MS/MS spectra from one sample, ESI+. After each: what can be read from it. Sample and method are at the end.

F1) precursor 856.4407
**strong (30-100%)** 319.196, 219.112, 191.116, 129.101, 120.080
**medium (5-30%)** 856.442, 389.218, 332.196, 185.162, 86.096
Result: Fragments with one fitting formula: 86.096 C5H12N+. Often a marker: 86.096 (leucine or isoleucine immonium); isomers are possible. No confident formula. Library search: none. Observed at 271 s.

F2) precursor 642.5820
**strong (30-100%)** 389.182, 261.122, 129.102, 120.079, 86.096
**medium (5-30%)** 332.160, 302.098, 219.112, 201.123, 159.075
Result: Fragments with one fitting formula: 159.075 C6H11N2O3+, 86.096 C5H12N+. Often a marker: 86.096 (leucine or isoleucine immonium); isomers are possible. No confident formula. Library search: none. Observed at 272 s.

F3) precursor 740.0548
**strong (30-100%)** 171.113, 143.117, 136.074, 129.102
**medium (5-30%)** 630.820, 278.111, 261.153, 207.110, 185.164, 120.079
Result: No confident formula. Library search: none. Observed at 272 s.

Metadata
Source given for the study: food metagenome
Instrument: maXis
Sample: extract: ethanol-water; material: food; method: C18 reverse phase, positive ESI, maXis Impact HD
Study: GFOP - Food - Plate1-26;28
MassIVE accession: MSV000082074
